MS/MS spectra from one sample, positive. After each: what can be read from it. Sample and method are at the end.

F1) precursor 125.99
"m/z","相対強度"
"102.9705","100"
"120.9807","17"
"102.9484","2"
Reads as inorganic or metal-containing ion. Confidence 0.80. Elutes at 4.2 min.

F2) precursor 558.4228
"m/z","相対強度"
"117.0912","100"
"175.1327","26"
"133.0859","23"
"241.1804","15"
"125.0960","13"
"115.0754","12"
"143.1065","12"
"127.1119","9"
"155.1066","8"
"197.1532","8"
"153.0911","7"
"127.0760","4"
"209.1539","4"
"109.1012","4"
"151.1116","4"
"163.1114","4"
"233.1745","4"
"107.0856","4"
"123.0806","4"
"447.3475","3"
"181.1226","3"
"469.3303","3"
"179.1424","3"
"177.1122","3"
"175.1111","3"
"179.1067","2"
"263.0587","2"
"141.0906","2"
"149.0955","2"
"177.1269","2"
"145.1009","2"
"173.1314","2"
Low-mass fragments fit 155.1066 C9H15O2+, 133.0859 C6H13O3+, 127.1119 C8H15O+, 117.0912 C6H13O2+, 115.0754 C6H11O2+. Commonly read as 133.0859 (polyethylene glycol unit), though other structures fit. Elutes at 4.2 min.

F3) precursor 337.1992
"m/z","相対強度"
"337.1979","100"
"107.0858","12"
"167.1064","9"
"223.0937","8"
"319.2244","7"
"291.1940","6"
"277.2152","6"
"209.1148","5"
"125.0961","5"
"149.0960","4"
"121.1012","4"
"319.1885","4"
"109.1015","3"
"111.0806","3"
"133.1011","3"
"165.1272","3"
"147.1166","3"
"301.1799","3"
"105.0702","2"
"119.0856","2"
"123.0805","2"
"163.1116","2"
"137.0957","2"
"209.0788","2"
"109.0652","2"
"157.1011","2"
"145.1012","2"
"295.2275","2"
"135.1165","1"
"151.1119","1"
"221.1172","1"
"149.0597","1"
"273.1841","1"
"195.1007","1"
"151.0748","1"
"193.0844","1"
Low-mass fragments fit 157.1011 C12H13+, 151.1119 C10H15O+, 147.1166 C11H15+, 145.1012 C11H13+, 135.1165 C10H15+, 133.1011 C10H13+, 125.0961 C8H13O+, 123.0805 C8H11O+, 119.0856 C9H11+, 111.0806 C7H11O+, 109.1015 C8H13+, 109.0652 C7H9O+, 107.0858 C8H11+, 105.0702 C8H9+. Elutes at 4.2 min.

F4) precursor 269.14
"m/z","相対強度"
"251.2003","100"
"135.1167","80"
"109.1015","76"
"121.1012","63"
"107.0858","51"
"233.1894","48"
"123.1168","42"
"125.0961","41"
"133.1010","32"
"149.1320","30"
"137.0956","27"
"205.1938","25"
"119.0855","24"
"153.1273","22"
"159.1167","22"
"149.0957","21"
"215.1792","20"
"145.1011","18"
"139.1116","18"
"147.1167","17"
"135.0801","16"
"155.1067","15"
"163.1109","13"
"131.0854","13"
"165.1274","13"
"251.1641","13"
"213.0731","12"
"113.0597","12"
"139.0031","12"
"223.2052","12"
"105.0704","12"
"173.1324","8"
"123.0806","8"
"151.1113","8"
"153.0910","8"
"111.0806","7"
Low-mass fragments fit 173.1324 C13H17+, 165.1274 C11H17O+, 159.1167 C12H15+, 155.1067 C9H15O2+, 153.1273 C10H17O+, 149.1320 C11H17+, 147.1167 C11H15+, 145.1011 C11H13+, 135.1167 C10H15+, 133.1010 C10H13+, 131.0854 C10H11+, 125.0961 C8H13O+, 123.1168 C9H15+, 123.0806 C8H11O+, 119.0855 C9H11+, 113.0597 C6H9O2+, 111.0806 C7H11O+, 109.1015 C8H13+, 107.0858 C8H11+, 105.0704 C8H9+. Elutes at 4.2 min.

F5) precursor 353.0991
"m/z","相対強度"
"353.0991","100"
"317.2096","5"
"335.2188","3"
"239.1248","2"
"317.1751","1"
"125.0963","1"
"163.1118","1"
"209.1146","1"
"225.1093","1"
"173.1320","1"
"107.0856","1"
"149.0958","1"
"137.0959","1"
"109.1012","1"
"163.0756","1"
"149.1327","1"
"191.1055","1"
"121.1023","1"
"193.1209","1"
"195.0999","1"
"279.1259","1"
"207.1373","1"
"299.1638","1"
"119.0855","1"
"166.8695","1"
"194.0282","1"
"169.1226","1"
Low-mass fragments fit 169.1226 C10H17O2+, 163.1118 C11H15O+, 149.1327 C11H17+, 125.0963 C8H13O+, 119.0855 C9H11+, 109.1012 C8H13+, 107.0856 C8H11+. Elutes at 4.2 min.

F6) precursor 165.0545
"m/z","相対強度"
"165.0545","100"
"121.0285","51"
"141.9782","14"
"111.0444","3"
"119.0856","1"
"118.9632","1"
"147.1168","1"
Low-mass fragments fit 111.0444 C6H7O2+. Elutes at 4.2 min.

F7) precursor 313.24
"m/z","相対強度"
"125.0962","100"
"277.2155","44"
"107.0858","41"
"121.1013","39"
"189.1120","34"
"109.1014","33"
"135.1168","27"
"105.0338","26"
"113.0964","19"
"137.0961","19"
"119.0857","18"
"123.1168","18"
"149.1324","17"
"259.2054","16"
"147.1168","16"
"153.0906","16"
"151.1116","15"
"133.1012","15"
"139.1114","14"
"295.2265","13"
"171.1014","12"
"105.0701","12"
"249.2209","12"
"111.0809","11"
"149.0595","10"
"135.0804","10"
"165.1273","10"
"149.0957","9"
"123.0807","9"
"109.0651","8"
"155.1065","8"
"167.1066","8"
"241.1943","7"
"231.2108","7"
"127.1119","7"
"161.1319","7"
Low-mass fragments fit 149.1324 C11H17+, 135.1168 C10H15+, 123.1168 C9H15+, 113.0964 C7H13O+, 111.0809 C7H11O+, 109.1014 C8H13+, 109.0651 C7H9O+, 107.0858 C8H11+, 105.0701 C8H9+. Elutes at 4.3 min.

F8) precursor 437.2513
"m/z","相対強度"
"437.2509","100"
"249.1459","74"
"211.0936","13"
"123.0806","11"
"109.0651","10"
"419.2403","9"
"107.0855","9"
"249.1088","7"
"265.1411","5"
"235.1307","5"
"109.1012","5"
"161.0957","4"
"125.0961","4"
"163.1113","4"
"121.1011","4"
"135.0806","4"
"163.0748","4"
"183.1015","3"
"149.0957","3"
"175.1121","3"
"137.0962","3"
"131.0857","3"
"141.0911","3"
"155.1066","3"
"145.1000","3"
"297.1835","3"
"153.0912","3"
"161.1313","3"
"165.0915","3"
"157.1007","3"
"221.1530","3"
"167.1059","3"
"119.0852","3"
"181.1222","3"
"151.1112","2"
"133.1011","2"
Low-mass fragments fit 135.0806 C9H11O+, 125.0961 C8H13O+, 123.0806 C8H11O+, 109.1012 C8H13+, 109.0651 C7H9O+, 107.0855 C8H11+. Elutes at 4.3 min.

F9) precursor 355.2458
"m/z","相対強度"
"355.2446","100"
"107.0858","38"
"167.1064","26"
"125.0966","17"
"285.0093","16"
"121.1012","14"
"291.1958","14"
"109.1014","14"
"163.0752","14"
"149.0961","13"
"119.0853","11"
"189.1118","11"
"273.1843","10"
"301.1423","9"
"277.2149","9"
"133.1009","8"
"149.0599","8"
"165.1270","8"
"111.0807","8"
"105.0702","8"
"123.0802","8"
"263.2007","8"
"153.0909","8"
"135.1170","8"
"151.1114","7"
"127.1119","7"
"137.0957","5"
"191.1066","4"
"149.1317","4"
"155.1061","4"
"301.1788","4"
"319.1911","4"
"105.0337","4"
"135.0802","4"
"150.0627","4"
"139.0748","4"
Low-mass fragments fit 149.1317 C11H17+, 149.0961 C10H13O+, 135.1170 C10H15+, 133.1009 C10H13+, 127.1119 C8H15O+, 125.0966 C8H13O+, 119.0853 C9H11+, 111.0807 C7H11O+, 109.1014 C8H13+, 107.0858 C8H11+, 105.0702 C8H9+. Elutes at 4.3 min.

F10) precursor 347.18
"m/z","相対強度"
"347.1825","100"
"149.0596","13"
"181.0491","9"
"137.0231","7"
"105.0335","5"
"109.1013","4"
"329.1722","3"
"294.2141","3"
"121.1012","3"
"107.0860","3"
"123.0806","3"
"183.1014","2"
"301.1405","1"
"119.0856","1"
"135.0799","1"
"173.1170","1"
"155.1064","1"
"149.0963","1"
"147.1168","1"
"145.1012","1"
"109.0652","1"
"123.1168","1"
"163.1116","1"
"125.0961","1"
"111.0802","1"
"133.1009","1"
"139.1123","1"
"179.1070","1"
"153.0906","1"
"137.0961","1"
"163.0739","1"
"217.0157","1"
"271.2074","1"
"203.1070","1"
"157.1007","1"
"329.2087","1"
Low-mass fragments fit 157.1007 C12H13+, 149.0963 C10H13O+, 147.1168 C11H15+, 145.1012 C11H13+, 139.1123 C9H15O+, 137.0961 C9H13O+, 133.1009 C10H13+, 125.0961 C8H13O+, 123.1168 C9H15+, 123.0806 C8H11O+, 119.0856 C9H11+, 109.1013 C8H13+, 109.0652 C7H9O+, 107.0860 C8H11+. Elutes at 4.3 min.

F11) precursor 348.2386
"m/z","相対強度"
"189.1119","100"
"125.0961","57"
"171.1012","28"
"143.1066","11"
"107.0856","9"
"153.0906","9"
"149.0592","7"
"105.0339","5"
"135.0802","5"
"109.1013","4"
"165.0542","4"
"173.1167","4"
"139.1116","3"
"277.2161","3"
Low-mass fragments fit 125.0961 C8H13O+, 107.0856 C8H11+. Elutes at 4.3 min.

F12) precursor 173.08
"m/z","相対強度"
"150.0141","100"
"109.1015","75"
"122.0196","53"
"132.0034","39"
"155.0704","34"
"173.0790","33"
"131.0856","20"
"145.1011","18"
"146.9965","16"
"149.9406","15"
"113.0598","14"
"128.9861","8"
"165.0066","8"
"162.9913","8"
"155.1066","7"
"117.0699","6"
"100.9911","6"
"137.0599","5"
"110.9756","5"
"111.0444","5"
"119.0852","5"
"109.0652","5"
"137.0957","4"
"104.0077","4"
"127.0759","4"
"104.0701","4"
Low-mass fragments fit 155.0704 C8H11O3+, 119.0852 C9H11+, 113.0598 C6H9O2+, 111.0444 C6H7O2+. Elutes at 4.3 min.

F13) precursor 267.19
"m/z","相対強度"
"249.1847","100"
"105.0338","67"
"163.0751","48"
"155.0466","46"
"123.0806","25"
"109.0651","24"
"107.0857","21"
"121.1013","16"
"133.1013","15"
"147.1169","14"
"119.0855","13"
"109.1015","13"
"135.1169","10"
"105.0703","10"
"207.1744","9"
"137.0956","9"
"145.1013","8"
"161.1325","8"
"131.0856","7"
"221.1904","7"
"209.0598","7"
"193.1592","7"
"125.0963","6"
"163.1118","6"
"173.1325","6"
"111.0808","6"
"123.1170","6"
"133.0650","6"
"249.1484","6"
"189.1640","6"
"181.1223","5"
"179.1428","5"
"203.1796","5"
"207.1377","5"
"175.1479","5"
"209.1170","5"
Low-mass fragments fit 161.1325 C12H17+, 147.1169 C11H15+, 135.1169 C10H15+, 133.1013 C10H13+, 123.1170 C9H15+, 119.0855 C9H11+, 109.1015 C8H13+, 107.0857 C8H11+, 105.0703 C8H9+. Elutes at 4.3 min.

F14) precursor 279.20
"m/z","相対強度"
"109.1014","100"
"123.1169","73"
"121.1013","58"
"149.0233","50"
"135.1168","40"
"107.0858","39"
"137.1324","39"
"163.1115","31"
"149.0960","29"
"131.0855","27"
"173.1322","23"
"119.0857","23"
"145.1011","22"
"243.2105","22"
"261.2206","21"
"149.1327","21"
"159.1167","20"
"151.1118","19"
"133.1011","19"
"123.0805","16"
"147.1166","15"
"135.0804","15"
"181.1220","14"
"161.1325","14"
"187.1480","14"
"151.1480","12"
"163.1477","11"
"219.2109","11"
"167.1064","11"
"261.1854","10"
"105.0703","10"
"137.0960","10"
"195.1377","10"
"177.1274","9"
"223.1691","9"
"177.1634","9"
Unassigned. Elutes at 4.3 min.

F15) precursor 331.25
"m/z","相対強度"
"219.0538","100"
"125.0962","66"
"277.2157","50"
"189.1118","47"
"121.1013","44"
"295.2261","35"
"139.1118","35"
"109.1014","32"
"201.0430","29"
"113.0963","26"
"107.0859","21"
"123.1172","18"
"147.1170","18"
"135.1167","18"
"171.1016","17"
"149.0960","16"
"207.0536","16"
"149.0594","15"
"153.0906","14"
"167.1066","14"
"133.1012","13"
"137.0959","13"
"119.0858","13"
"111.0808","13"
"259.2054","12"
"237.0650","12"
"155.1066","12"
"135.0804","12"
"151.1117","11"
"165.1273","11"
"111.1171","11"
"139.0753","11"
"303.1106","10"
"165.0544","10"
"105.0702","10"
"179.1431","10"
Low-mass fragments fit 139.1118 C9H15O+, 125.0962 C8H13O+, 123.1172 C9H15+, 119.0858 C9H11+, 113.0963 C7H13O+, 111.1171 C8H15+, 111.0808 C7H11O+, 109.1014 C8H13+, 107.0859 C8H11+, 105.0702 C8H9+. Elutes at 4.3 min.

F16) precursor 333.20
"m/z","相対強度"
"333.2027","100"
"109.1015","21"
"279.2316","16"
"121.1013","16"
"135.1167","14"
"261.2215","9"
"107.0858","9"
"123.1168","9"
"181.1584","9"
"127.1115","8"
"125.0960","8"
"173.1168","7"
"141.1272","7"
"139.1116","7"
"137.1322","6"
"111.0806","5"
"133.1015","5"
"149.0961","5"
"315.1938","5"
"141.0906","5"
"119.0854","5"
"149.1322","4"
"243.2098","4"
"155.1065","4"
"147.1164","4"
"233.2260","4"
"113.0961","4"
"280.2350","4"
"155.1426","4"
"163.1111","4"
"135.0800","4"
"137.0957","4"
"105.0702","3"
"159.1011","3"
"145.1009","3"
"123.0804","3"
Low-mass fragments fit 149.1322 C11H17+, 149.0961 C10H13O+, 147.1164 C11H15+, 145.1009 C11H13+, 137.1322 C10H17+, 135.1167 C10H15+, 133.1015 C10H13+, 123.1168 C9H15+, 123.0804 C8H11O+, 119.0854 C9H11+, 113.0961 C7H13O+, 111.0806 C7H11O+, 109.1015 C8H13+, 107.0858 C8H11+, 105.0702 C8H9+. Elutes at 4.3 min.

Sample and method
Acquired on: qExactive
Run type: blank
Method: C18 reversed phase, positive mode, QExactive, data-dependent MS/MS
Data set: Fermentation Festival Samples GNPS
MassIVE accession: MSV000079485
